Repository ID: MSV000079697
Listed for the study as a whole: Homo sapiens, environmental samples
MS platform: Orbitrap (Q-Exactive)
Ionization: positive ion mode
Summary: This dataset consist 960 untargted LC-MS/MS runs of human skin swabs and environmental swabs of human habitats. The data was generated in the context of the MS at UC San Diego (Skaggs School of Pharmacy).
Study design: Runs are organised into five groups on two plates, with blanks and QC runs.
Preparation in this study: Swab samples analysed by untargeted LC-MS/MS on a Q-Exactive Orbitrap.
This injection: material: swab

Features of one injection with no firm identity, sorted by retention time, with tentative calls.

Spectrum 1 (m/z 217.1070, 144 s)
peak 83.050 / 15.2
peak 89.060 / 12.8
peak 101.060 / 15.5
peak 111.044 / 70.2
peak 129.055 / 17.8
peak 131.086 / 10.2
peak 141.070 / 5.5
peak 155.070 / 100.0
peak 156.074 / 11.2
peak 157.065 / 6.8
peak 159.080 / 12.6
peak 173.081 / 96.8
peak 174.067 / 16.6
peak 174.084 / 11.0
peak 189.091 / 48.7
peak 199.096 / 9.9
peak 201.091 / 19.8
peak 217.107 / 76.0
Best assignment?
Fragments: 173.081 C8H13O4+, 155.070 C8H11O3+, 129.055 C6H9O3+, 111.044 C6H7O2+, 101.060 C5H9O2+, 83.050 C5H7O+. Tentatively Lactone G (AA-DEG), O=C1CCCCC(=O)OCCOCCO1 or a related isomer (C10H16O5, [M+H]+). Estimated probability 0.60.
Chance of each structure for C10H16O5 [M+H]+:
Lactone G (AA-DEG), O=C1CCCCC(=O)OCCOCCO1 (0.30)
none of these (0.70)

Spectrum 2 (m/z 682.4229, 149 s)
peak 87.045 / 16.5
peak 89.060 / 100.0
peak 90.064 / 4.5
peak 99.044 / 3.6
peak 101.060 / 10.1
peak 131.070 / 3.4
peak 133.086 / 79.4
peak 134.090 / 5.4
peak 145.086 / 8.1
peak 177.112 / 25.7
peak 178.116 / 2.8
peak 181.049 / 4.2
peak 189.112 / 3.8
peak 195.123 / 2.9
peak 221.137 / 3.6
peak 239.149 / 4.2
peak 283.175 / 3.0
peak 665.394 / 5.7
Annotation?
Main product ions: 181.049 C9H9O4+, 177.112 C8H17O4+, 145.086 C7H13O3+, 101.060 C5H9O2+, 89.060 C4H9O2+, 87.045 C4H7O2+. Ion C29H64NO16+, likely [M+NH4]+ of C29H60O16; structure open. Estimated probability 0.80.
Chance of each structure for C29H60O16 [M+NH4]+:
OCCOCCOCCOCCOCCOCCOCCOCC(O)COCCOCCOCCOCCOCCOCCO (in silico) (0.12)
COC(O)COCCOCCOCCOCCOCCOCCOCCOCCOCCOCCOCCOCCOCCO (0.05)
OCCOCCOCCOCCOCCOCCOCC(O)CC(O)COCCOCCOCCOCCOCCOCCO (in silico) (0.04)
none of these (0.79)

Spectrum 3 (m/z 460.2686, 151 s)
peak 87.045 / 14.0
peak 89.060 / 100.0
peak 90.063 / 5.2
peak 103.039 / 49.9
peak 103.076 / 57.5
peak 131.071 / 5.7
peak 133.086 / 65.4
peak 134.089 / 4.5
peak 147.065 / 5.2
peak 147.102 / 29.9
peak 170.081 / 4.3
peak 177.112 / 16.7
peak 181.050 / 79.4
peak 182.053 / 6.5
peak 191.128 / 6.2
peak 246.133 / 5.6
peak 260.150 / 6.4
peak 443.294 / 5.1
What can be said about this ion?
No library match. Candidate ion formulas, none certain: C26H38NO6+, score 0.71. Fragments with one fitting formula: 147.102 C7H15O3+, 131.071 C6H11O3+, 103.076 C5H11O2+, 103.039 C4H7O3+, 89.060 C4H9O2+, 87.045 C4H7O2+. Commonly read as 89.060 (polyethylene glycol unit), though other structures fit.

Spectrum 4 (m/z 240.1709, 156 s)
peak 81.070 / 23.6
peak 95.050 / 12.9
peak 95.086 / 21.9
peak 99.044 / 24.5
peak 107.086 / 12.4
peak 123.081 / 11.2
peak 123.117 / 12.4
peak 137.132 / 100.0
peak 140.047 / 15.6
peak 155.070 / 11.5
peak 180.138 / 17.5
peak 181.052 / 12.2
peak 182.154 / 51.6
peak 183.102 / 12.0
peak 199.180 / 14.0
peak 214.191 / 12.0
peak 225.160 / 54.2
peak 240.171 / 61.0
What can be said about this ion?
Tentative composition C12H22N3O2+. This ion alone may not settle the call. Estimated probability 0.84.

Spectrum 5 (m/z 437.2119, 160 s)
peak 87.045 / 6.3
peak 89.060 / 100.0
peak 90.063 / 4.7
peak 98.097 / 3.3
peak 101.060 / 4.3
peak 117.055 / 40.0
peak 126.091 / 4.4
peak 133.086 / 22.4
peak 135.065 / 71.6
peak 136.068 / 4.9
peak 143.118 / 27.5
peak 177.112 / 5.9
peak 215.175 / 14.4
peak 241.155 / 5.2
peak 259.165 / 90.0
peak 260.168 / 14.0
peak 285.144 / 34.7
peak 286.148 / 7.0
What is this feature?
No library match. Candidate ion formulas, none certain: C18H33N2O10+, score 0.51. Fragments with one fitting formula: 143.118 C7H15N2O+, 117.055 C5H9O3+, 89.060 C4H9O2+, 87.045 C4H7O2+. Commonly read as 89.060 (polyethylene glycol unit), though other structures fit.

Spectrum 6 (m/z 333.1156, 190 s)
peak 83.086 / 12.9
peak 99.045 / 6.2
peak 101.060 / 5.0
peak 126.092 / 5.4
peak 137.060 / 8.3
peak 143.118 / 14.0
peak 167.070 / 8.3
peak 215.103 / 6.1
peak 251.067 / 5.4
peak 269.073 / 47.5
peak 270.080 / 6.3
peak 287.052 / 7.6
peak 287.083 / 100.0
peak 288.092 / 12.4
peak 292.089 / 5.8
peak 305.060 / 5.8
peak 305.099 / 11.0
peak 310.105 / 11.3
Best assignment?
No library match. No confident formula. Fragments with one fitting formula: 143.118 C7H15N2O+, 126.092 C7H12NO+, 101.060 C5H9O2+, 99.045 C5H7O2+, 83.086 C6H11+.

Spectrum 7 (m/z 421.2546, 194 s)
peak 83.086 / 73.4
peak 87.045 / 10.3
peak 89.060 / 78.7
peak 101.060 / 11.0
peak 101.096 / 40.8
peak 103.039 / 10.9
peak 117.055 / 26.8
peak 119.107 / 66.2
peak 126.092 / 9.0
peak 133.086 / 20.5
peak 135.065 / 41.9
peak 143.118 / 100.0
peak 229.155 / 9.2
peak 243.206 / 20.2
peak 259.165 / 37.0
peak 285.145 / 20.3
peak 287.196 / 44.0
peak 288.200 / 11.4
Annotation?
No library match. Candidate ion formulas, none certain: C19H37N2O8+, score 0.89. If right, neutral C19H36N2O8, [M+H]+. Fragments with one fitting formula: 143.118 C7H15N2O+, 119.107 C6H15O2+, 117.055 C5H9O3+, 103.039 C4H7O3+, 101.096 C6H13O+, 101.060 C5H9O2+, 89.060 C4H9O2+, 83.086 C6H11+. Commonly read as 89.060 (polyethylene glycol unit), though other structures fit.

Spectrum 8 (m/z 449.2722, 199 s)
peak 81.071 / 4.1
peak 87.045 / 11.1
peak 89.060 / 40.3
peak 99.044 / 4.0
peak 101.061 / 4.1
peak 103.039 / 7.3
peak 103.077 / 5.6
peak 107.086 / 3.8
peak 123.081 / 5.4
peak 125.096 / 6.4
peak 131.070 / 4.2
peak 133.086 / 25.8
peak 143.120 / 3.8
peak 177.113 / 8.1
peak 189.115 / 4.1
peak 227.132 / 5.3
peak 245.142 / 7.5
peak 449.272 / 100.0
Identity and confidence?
Ion C20H42NaO9+, likely [M+Na]+ of C20H42O9; structure open. This ion alone may not settle the call. Estimated probability 0.77.

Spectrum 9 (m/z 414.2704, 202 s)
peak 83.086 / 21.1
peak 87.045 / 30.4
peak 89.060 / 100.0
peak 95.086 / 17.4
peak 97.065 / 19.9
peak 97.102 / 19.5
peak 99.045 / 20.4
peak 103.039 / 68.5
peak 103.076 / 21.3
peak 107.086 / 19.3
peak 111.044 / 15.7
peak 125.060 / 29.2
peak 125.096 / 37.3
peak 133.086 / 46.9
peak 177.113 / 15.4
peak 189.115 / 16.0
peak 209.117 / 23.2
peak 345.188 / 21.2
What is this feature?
Ion C18H40NO9+, likely [M+NH4]+ of C18H36O9; structure open. This scan alone may not settle the call. Estimated probability 0.86.
Chance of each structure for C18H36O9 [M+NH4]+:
CCCCOCCOCCOCCOCCOCCOCCOCC(=O)O (0.38)
none of these (0.62)

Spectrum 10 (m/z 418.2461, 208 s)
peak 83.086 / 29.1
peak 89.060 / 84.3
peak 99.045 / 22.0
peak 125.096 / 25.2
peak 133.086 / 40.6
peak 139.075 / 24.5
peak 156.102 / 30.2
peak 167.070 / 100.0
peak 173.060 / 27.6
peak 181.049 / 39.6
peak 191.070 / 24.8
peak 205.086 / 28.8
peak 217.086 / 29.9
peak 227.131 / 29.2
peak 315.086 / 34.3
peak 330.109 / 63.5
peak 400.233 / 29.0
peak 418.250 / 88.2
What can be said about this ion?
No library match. No confident formula. Fragments with one fitting formula: 156.102 C8H14NO2+, 125.096 C8H13O+, 99.045 C5H7O2+, 89.060 C4H9O2+, 83.086 C6H11+. Commonly read as 89.060 (polyethylene glycol unit), though other structures fit.

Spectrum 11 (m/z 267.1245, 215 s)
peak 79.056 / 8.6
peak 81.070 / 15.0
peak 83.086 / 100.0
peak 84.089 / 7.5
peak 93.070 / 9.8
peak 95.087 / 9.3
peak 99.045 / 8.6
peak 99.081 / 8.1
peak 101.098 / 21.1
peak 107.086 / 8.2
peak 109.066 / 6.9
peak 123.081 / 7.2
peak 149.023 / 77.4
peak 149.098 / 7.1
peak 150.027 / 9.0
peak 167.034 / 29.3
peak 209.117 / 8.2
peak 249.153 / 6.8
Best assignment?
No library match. No confident formula. Fragments with one fitting formula: 123.081 C8H11O+, 107.086 C8H11+, 99.081 C6H11O+, 99.045 C5H7O2+, 93.070 C7H9+, 83.086 C6H11+, 81.070 C6H9+.

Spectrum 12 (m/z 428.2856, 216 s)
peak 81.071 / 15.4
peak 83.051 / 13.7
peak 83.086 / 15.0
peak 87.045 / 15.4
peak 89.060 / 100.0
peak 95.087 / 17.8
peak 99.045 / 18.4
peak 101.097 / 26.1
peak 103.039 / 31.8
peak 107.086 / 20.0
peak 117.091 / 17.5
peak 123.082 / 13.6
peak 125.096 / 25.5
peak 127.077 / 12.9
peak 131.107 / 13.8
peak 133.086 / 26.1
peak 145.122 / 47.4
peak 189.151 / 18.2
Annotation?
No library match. Candidate ion formulas, none certain: C19H42NO9+, score 0.36. Fragments with one fitting formula: 145.122 C8H17O2+, 125.096 C8H13O+, 117.091 C6H13O2+, 107.086 C8H11+, 103.039 C4H7O3+, 101.097 C6H13O+, 99.045 C5H7O2+, 89.060 C4H9O2+. Commonly read as 89.060 (polyethylene glycol unit), though other structures fit.

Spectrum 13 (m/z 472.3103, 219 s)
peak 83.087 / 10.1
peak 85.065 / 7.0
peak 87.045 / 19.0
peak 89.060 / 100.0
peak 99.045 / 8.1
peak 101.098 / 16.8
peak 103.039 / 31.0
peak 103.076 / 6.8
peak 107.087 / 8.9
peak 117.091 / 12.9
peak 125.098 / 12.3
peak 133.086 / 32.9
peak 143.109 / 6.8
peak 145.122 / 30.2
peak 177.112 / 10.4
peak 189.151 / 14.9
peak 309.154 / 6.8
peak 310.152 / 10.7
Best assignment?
Assigned ions: 145.122 C8H17O2+, 103.039 C4H7O3+, 89.060 C4H9O2+. Ion C21H46NO10+, likely [M+NH4]+ of C21H42O10; structure open. Estimated probability 0.77.
Chance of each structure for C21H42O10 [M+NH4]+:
CCCCOCCOCCOCCOCCOCCOCCOCCOCC(=O)OC (0.11)
CCCCOCCOCCOCCOCCOCCOCCOCCOCCC(=O)O (0.07)
none of these (0.82)

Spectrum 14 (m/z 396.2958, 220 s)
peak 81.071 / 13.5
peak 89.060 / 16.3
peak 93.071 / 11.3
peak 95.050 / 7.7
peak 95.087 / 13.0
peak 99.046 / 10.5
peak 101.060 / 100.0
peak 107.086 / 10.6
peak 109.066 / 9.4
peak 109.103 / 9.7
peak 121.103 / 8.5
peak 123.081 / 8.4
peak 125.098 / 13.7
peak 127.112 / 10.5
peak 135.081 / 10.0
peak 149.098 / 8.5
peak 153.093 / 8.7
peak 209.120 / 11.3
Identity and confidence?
Ion C19H42NO7+, likely [M+NH4]+ of C19H38O7; structure open. This scan alone may not settle the call. Estimated probability 0.77.

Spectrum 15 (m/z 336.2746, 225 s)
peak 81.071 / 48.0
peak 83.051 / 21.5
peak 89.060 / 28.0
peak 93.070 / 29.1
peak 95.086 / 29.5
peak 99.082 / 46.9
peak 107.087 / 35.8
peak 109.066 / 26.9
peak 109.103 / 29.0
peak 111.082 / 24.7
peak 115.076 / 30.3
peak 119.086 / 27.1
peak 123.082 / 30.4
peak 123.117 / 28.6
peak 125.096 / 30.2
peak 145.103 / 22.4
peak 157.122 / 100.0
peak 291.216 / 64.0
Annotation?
Tentative composition C17H38NO5+. The call may need more than this one scan.

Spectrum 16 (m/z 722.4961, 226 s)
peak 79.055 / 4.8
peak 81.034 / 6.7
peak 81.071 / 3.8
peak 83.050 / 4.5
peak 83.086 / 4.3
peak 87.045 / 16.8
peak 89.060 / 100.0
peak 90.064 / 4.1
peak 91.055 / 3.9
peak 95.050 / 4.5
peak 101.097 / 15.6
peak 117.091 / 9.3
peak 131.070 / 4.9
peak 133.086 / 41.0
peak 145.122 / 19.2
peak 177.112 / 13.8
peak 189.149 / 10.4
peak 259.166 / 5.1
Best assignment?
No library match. Candidate ion formulas, none certain: C37H73NO10P+, score 0.79. If right, neutral C37H72NO10P, [M+H]+. Fragments with one fitting formula: 145.122 C8H17O2+, 117.091 C6H13O2+, 101.097 C6H13O+, 89.060 C4H9O2+, 87.045 C4H7O2+, 81.034 C5H5O+. Commonly read as 89.060 (polyethylene glycol unit), though other structures fit.

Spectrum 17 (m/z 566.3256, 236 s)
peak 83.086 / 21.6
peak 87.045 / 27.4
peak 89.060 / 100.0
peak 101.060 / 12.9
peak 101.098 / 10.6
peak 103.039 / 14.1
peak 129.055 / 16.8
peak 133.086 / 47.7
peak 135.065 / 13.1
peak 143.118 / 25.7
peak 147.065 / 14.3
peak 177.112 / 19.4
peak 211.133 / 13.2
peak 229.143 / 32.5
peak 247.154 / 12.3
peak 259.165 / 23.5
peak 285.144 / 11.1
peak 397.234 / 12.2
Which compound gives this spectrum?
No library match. Candidate ion formulas, none certain: C29H48N3O6S+, score 0.14. Fragments with one fitting formula: 143.118 C7H15N2O+, 129.055 C6H9O3+, 103.039 C4H7O3+, 101.060 C5H9O2+, 89.060 C4H9O2+, 87.045 C4H7O2+, 83.086 C6H11+. Commonly read as 89.060 (polyethylene glycol unit), though other structures fit.

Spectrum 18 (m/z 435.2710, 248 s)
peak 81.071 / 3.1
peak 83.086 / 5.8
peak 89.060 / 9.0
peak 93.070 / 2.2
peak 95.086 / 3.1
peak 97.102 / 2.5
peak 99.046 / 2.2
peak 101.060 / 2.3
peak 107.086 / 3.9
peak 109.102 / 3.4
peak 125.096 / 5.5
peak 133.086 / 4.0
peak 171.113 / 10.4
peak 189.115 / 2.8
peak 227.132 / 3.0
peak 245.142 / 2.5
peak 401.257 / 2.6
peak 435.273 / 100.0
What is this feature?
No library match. No confident formula. Fragments with one fitting formula: 171.113 C8H15N2O2+, 125.096 C8H13O+, 109.102 C8H13+, 107.086 C8H11+, 95.086 C7H11+, 89.060 C4H9O2+, 83.086 C6H11+, 81.071 C6H9+. Commonly read as 89.060 (polyethylene glycol unit), though other structures fit.

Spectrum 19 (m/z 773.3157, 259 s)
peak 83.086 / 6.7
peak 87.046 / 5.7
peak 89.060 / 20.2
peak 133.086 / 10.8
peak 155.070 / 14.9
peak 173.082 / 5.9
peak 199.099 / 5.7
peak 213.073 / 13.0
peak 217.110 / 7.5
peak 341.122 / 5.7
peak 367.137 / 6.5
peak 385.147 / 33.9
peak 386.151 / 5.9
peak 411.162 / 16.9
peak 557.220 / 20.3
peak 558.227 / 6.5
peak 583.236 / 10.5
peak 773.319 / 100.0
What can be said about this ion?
Tentative composition C34H54NaO18+. Estimated probability 0.69.
Chance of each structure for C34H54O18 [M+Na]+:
O=C(CCCCC(=O)OCCOC(=O)CCCCC(=O)OCCOC(=O)CCCCC(=O)OCCOC(=O)CCCCC(=O)OCCO)OCCO (in silico) (0.10)
none of these (0.90)

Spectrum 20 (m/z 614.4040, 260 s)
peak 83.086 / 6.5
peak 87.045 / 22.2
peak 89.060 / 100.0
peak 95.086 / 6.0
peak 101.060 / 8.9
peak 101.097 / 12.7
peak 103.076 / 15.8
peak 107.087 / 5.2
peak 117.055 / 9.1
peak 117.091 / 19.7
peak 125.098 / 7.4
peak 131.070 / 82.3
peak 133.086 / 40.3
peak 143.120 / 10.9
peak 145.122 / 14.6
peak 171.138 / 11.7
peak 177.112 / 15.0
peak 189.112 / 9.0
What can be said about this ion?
Tentative composition C36H56NO7+. The call may need more than this one scan. Estimated probability 0.52.

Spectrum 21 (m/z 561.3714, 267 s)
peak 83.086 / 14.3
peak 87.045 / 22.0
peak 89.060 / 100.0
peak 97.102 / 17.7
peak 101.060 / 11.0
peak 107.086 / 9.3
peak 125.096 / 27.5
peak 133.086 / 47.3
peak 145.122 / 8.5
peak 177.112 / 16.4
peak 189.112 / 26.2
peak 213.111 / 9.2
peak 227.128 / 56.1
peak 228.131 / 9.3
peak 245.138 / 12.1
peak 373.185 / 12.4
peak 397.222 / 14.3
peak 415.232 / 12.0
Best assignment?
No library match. No confident formula. Fragments with one fitting formula: 125.096 C8H13O+, 107.086 C8H11+, 101.060 C5H9O2+, 97.102 C7H13+, 89.060 C4H9O2+, 87.045 C4H7O2+, 83.086 C6H11+. Commonly read as 89.060 (polyethylene glycol unit), though other structures fit.

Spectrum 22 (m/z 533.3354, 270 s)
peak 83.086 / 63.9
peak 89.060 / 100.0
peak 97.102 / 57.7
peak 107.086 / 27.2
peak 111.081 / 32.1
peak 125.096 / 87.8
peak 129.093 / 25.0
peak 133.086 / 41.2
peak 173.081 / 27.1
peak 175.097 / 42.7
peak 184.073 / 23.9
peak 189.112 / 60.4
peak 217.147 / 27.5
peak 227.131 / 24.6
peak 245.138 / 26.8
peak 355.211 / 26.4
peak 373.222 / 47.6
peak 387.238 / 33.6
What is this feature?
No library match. Candidate ion formulas, none certain: C26H50N2O7P+, score 0.70. If right, neutral C26H49N2O7P, [M+H]+. Fragments with one fitting formula: 125.096 C8H13O+, 111.081 C7H11O+, 107.086 C8H11+, 97.102 C7H13+, 89.060 C4H9O2+, 83.086 C6H11+. Commonly read as 89.060 (polyethylene glycol unit), though other structures fit.

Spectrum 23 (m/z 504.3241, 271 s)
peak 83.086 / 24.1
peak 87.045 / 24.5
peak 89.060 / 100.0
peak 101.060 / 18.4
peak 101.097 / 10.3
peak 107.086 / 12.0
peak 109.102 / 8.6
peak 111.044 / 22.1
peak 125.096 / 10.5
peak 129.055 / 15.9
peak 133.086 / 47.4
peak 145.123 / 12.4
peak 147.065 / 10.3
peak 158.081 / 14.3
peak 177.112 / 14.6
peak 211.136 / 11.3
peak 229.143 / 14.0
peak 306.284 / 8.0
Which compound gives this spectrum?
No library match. No confident formula. Fragments with one fitting formula: 145.123 C8H17O2+, 129.055 C6H9O3+, 111.044 C6H7O2+, 107.086 C8H11+, 101.060 C5H9O2+, 89.060 C4H9O2+, 87.045 C4H7O2+, 83.086 C6H11+. Commonly read as 89.060 (polyethylene glycol unit), though other structures fit.

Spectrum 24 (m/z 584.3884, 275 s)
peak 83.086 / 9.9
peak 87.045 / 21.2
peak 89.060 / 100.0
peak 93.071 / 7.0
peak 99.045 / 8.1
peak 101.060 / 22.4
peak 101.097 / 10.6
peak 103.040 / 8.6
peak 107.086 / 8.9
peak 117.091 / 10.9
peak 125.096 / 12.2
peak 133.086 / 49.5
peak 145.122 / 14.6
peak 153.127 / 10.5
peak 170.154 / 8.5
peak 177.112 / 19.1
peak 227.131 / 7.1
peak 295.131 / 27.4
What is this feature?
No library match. No confident formula. Fragments with one fitting formula: 153.127 C10H17O+, 145.122 C8H17O2+, 125.096 C8H13O+, 117.091 C6H13O2+, 101.097 C6H13O+, 101.060 C5H9O2+, 89.060 C4H9O2+, 87.045 C4H7O2+. Commonly read as 89.060 (polyethylene glycol unit), though other structures fit.

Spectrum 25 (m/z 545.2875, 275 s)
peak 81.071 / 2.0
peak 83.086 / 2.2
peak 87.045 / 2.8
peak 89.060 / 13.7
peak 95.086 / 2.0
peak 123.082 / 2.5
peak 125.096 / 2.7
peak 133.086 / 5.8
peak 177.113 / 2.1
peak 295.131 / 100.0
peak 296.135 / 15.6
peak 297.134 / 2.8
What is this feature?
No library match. No confident formula. Fragments with one fitting formula: 89.060 C4H9O2+.
